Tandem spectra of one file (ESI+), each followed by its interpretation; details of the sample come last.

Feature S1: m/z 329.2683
strong (>30%): 81.070 [C6H9+] 95.086 [C7H11+] 114.128 128.143 279.231 [C18H31O2+]
medium (5-30%): 67.055 [C5H7+] 69.070 [C5H9+] 93.070 [C7H9+] 97.101 [C7H13+] 107.086 [C8H11+] 109.101 [C8H13+] 115.131 121.101 [C9H13+] 123.117 [C9H15+] 135.117 [C10H15+] 161.133 [C12H17+] 261.221 [C18H29O+] 297.243 [C18H33O3+]
Interpretation: Likely formula C19H36O4 ([M+H]+, ion C19H37O4+). (p = 0.77). RT = 5.1 min

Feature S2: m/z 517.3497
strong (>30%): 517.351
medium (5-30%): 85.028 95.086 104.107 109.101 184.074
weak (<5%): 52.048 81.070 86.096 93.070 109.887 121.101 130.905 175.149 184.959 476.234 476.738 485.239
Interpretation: Small ions: 121.101 C9H13+, 109.101 C8H13+, 104.107 C5H14NO+, 95.086 C7H11+, 93.070 C7H9+, 86.096 C5H12N+, 85.028 C4H5O2+, 81.070 C6H9+. Commonly read as 104.107 (choline), though other structures fit. RT = 5.1 min

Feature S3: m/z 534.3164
strong (>30%): 104.107 [C5H14NO+] 184.073 [C5H15NO4P+]
medium (5-30%): 86.097 [C5H12N+] 475.243 534.323 [C26H49NO8P+ (precursor)]
weak (<5%): 60.081 81.070 93.070 95.085 109.101 119.085 125.000 133.101 145.102 147.117 161.132 185.076 521.501
Interpretation: Likely the lipid PC 18:2 (C26H48NO8P, [M+H]+). (p = 0.87). RT = 5.1 min

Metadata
Sample origin: Homo sapiens
Acquired on: Q Exactive
Preparation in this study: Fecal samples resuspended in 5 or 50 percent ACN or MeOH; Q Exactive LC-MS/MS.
Material: feces
Extract: 50% acetonitrile
Title: Fecal characterization test dataset
Accession: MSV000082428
